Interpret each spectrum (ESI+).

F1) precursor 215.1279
197.1580|8%
177.0164|5%
154.1405|5%
96.0903|10%
95.0855|100% C7H11+
93.0691|4% C7H9+
Call: Ion C11H19O4+, likely [M+H]+ of C11H18O4; structure open. Confidence 0.86. It comes off at 2.9 min.
Chance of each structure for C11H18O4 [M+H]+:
- 10% [2-(acetyloxymethyl)cyclopentyl]methyl acetate, CC(=O)OCC1CCCC1COC(C)=O
- 6% [1-(acetyloxymethyl)cyclopentyl]methyl acetate, CC(=O)OCC1(COC(C)=O)CCCC1
- 3% [(1R,2R)-2-acetyloxycycloheptyl] acetate, CC(=O)OC1CCCCCC1OC(C)=O
- 81% something else

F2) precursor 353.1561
353.1577|100% C16H26NaO7+ (precursor)
351.2171|5%
293.1352|43% C14H22NaO5+ (C2H4O2 lost)
235.1325|6% C14H19O3+
235.0968|6% C13H15O4+
233.1153|10% C12H18NaO3+
211.1317|13% C12H19O3+
175.1104|5%
151.1095|11% C8H16NaO+
109.1020|4% C8H13+
Call: Tentative composition C16H26NaO7+. Confidence 0.59. It comes off at 2.8 min.

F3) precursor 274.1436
274.1417|100% C16H20NO3+ (precursor)
189.0538|48% C11H9O3+ (C5H11N lost)
171.0443|18% C11H7O2+
151.1045|8%
147.0437|23% C9H7O2+
143.0521|11%
133.0684|9%
123.0446|39% C7H7O2+
115.0541|14% C9H7+
112.0789|9%
Call: Ion C16H20NO3+, likely [M+H]+ of C16H19NO3; structure open. Confidence 0.84. It comes off at 2.9 min.
Chance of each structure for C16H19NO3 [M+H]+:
- 19% O=C(C=CC=Cc1ccc(O)c(O)c1)N1CCCCC1
- 81% something else

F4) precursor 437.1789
437.1778|100% C20H30NaO9+ (precursor)
417.2991|7%
377.1555|42% C18H26NaO7+ (C2H4O2 lost)
317.1304|6%
235.1332|22% C14H19O3+
175.1120|11% C12H15O+
133.1029|8%
131.0842|15%
119.0842|6%
95.0849|6% C7H11+
Call: Tentative composition C20H30NaO9+. Confidence 0.80. It comes off at 2.8 min.

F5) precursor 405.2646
388.2550|19%
387.2506|82% C24H35O4+ (H2O lost)
370.2431|22%
369.2439|100% C24H33O3+ (2 H2O lost)
351.2314|58% C24H31O2+ (3 H2O lost)
341.2433|36%
323.2369|55% C23H31O+ (CH6O4 lost)
183.1156|21% C14H15+
147.1172|17% C11H15+
145.1028|28%
Call: Ion C24H37O5+, likely [M+H]+ of C24H36O5; structure open. Class: Steroids and steroid derivatives. Confidence 0.92. It comes off at 2.9 min.
Chance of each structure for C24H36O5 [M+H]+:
- 19% 7beta-hydroxy-3,12-dioxo-5beta-cholan-24-oate, CC(CCC(=O)O)C1CCC2C3C(O)CC4CC(=O)CCC4(C)C3CC(=O)C12C
- 5% 3alpha-Hydroxy-1,7-dioxo-5beta-cholan-24-oic Acid, CC(CCC(=O)O)C1CCC2C3C(=O)CC4CC(O)CC(=O)C4(C)C3CCC12C
- 5% 6,7-diketolithocholic acid, CC(CCC(=O)O)C1CCC2C3C(=O)C(=O)C4CC(O)CCC4(C)C3CCC12C
- 3% 2beta,3beta-Dihydroxy-6-oxo-5alpha-chol-7-en-24-oic acid, CC(CCC(=O)O)C1CCC2C3=CC(=O)C4CC(O)C(O)CC4(C)C3CCC21C
- 68% something else

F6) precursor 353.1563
353.1568|100% C16H26NaO7+ (precursor)
293.1347|19% C14H22NaO5+ (C2H4O2 lost)
235.1315|15%
233.1164|6% C14H17O3+
211.1283|6%
188.0704|8%
175.1094|6% C10H16NaO+
173.0897|5%
151.1142|5%
95.0502|6%
Call: Tentative composition C16H26NaO7+. Confidence 0.57. It comes off at 2.8 min.

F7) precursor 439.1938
439.1938|100% C20H32NaO9+ (precursor)
437.2540|6%
437.1810|41%
379.1708|30% C18H28NaO7+ (C2H4O2 lost)
377.1549|15% C18H26NaO7+ (C2H6O2 lost)
317.1381|10% C18H21O5+
235.1304|13% C12H20NaO3+
175.1101|9% C10H16NaO+
119.0836|6%
89.0612|7%
Call: Tentative composition C20H32NaO9+. This scan alone may not settle the call. Confidence 0.77. It comes off at 2.9 min.

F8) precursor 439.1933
439.1940|100% C20H32NaO9+ (precursor)
437.1790|40%
380.1718|5%
379.1732|28% C18H28NaO7+ (C2H4O2 lost)
378.1630|9% C18H27NaO7+•
377.1565|21% C18H26NaO7+ (C2H6O2 lost)
235.1305|8% C12H20NaO3+
175.1111|6% C12H15O+
133.1012|4% C10H13+
117.0687|6%
Call: Tentative composition C20H32NaO9+. Confidence 0.57. It comes off at 2.9 min.

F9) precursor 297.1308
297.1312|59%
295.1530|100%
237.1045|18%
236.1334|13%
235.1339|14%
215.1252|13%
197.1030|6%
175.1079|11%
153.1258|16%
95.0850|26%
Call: Ion C13H22NaO6+, likely [M+Na]+ of C13H22O6; structure open. It comes off at 2.9 min.

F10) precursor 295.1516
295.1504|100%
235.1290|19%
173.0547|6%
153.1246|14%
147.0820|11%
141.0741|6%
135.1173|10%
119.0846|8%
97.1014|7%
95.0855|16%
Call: Ion C14H24NaO5+, likely [M+Na]+ of C14H24O5; structure open. It comes off at 2.9 min.

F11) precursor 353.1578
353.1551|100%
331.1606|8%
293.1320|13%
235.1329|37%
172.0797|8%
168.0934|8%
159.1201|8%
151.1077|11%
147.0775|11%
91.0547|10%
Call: Tentative composition C16H26NaO7+. This scan alone may not settle the call. It comes off at 2.8 min.

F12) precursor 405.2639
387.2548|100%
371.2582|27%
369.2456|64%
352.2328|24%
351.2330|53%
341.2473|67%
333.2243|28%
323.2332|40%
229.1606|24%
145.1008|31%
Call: Composition C24H37O5+; not identified further. This scan alone may not settle the call. It comes off at 2.8 min.

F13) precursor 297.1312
297.1302|100% C13H22NaO6+ (precursor)
295.1507|12%
237.1087|22% C11H18NaO4+ (C2H4O2 lost)
236.1310|4%
235.1312|18% C12H20NaO3+ (CH2O3 lost)
215.1261|7% C9H20NaO4+ (C4H2O2 lost)
175.1145|6%
155.1071|4% C9H15O2+
129.0706|4% C10H9+
95.0857|15% C7H11+
Call: Tentative composition C13H22NaO6+. Confidence 0.86. It comes off at 2.9 min.
Chance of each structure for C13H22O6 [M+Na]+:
- 14% 4,7-diacetyloxyheptyl acetate, CC(=O)OCCCC(CCCOC(C)=O)OC(C)=O
- 4% COC1OC(COC(C)=O)C(C)C(C)C1OC(C)=O
- 82% something else

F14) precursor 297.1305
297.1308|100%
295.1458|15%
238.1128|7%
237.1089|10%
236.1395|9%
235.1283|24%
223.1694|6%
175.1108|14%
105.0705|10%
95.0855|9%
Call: Tentative composition C13H22NaO6+. It comes off at 2.8 min.

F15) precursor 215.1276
155.1072|7% C9H15O2+ (C2H4O2 lost)
154.1304|11%
150.9403|5%
112.0821|6%
99.0903|11%
95.0844|100% C7H11+
Call: Tentative composition C11H19O4+. Confidence 0.51. It comes off at 2.9 min.

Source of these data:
Organism: Homo sapiens
Instrument: maXis
Preparation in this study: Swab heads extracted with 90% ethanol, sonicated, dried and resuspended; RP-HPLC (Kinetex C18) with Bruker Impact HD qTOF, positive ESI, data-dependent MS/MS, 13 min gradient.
Material: feces (swab extract)
Extract: 90% ethanol
Method: RP C18 LC-MS/MS positive, maXis qTOF
Study: AMG 500 antibiotics 09222016
Keywords: Fecal, American Gut, antibiotic
